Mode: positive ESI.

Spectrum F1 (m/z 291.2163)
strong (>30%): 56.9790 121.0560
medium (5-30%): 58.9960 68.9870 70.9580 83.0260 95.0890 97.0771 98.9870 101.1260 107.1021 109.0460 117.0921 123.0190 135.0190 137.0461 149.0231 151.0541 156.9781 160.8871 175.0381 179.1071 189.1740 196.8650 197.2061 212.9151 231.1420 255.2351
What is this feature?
Formula: undetermined. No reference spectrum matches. Eluted at 56.6 min.

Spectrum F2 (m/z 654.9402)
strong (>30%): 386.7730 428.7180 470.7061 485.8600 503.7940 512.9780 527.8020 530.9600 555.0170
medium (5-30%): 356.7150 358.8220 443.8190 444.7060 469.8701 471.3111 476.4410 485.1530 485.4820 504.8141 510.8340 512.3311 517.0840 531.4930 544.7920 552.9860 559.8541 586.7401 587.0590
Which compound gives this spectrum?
Likely inorganic or metal-containing ion. Eluted at 56.4 min.

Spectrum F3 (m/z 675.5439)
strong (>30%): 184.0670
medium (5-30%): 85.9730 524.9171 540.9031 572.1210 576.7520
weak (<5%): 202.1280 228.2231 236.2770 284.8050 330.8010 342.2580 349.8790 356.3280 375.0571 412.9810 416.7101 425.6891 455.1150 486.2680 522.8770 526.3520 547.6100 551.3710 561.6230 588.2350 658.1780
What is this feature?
The ion is C37H76N2O6P+. Some main peaks are unassigned, so the spectrum may be mixed. Eluted at 56.5 min.

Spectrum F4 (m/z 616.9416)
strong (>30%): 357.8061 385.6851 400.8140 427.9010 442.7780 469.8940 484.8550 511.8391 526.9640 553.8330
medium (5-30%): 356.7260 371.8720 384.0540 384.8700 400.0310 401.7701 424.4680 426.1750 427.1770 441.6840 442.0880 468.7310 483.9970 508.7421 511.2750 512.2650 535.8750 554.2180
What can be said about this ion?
Likely inorganic or metal-containing ion. Eluted at 56.5 min.

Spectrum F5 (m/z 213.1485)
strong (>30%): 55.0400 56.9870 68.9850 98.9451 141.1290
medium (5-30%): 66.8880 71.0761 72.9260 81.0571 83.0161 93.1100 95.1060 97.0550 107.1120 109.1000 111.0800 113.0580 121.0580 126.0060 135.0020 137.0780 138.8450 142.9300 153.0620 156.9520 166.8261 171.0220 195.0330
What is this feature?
Ion formula probably C12H21O3+. Some main peaks are unassigned, so the spectrum may be mixed. Eluted at 56.4 min.

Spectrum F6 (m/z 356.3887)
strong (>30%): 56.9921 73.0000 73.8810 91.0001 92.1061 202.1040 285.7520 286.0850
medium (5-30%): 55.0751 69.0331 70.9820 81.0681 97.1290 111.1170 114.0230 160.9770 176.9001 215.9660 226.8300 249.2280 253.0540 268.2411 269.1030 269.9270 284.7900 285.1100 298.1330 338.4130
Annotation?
Formula: undetermined. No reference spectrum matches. Eluted at 56.5 min.

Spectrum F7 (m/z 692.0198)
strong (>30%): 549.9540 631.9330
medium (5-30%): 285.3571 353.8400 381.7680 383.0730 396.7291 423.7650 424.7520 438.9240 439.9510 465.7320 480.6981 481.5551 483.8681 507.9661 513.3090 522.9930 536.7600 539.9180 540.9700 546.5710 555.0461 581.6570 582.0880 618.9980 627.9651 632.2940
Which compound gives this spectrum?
Likely inorganic or metal-containing ion. Eluted at 56.4 min.

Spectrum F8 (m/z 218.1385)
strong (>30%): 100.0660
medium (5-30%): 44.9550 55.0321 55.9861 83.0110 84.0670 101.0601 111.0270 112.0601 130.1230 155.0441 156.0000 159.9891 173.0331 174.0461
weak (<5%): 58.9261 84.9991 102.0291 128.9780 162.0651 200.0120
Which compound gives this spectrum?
Ion formula probably C10H20NO4+. Some main peaks are unassigned, so the spectrum may be mixed. Eluted at 56.5 min.

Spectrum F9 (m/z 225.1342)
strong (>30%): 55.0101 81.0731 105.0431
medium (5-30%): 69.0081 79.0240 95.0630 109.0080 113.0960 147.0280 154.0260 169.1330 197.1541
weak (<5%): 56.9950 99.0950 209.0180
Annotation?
Formula: undetermined. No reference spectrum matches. Eluted at 56.5 min.

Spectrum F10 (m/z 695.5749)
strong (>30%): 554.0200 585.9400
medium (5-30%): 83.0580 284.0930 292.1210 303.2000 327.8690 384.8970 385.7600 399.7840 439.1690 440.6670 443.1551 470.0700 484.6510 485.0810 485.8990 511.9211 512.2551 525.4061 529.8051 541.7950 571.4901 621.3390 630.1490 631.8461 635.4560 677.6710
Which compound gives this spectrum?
Ion formula probably C47H76NaO2+. This ion alone may not settle the call. Eluted at 56.4 min.

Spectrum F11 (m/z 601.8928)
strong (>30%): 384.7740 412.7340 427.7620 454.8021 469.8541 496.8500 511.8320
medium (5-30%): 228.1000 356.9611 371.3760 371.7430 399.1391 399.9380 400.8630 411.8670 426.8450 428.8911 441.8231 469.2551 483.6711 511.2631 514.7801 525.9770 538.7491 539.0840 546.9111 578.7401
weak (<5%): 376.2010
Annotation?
Likely inorganic or metal-containing ion. Eluted at 56.5 min.

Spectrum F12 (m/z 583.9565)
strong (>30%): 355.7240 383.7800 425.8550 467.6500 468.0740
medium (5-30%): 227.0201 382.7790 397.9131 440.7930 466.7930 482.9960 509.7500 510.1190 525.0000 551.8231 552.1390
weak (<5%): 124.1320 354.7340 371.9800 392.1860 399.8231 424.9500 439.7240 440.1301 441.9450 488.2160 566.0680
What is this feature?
Likely inorganic or metal-containing ion. Eluted at 56.4 min.

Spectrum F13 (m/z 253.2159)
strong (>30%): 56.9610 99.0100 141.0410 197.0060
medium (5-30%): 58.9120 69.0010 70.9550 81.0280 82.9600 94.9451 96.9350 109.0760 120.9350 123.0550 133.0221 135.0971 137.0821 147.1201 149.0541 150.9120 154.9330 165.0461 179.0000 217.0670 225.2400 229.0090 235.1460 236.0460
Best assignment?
Formula: undetermined. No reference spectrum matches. Eluted at 56.5 min.

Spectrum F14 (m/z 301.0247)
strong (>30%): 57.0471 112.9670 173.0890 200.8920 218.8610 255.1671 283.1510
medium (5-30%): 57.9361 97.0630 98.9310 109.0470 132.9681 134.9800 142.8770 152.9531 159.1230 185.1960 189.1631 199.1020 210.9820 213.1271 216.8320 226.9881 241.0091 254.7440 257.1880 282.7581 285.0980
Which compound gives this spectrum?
Formula: undetermined. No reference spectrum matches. Eluted at 56.4 min.

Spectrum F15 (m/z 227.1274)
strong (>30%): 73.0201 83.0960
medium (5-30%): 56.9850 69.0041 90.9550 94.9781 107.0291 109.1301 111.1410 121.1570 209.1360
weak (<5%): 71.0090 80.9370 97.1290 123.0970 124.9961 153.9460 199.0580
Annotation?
Ion formula probably C12H19O4+. This scan alone may not settle the call. Some main peaks are unassigned, so the spectrum may be mixed. Eluted at 56.4 min.

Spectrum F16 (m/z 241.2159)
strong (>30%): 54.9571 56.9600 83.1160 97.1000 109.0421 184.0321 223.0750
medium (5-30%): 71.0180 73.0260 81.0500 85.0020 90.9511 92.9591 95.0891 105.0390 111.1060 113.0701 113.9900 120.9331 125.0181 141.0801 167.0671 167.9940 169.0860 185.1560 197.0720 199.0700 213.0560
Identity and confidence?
Formula: undetermined. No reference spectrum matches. Eluted at 56.6 min.

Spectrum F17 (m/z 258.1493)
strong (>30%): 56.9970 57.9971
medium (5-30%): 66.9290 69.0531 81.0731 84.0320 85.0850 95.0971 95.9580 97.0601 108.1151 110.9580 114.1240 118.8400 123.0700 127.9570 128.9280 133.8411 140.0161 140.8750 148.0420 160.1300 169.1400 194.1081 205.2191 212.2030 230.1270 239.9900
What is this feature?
Formula: undetermined. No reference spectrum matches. Eluted at 56.5 min.

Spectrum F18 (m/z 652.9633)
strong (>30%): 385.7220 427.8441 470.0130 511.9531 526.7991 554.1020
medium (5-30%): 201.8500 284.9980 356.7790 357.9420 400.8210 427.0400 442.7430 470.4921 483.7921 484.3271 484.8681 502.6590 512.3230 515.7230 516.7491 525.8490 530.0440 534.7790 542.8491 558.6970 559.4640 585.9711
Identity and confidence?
Likely inorganic or metal-containing ion. Eluted at 56.5 min.

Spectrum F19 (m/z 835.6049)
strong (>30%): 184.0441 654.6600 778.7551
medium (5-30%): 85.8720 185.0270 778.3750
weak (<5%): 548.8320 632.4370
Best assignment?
Ion formula probably C48H85NO8P+. What was isolated is the M+1 isotope of that ion. Eluted at 56.4 min.

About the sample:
Source: Homo sapiens
MS platform: Orbitrap Eclipse
Run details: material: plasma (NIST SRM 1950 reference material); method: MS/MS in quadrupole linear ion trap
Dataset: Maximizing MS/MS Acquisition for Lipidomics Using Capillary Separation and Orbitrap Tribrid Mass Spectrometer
Keywords: lipidomics, nanoLC, tribrid instrument
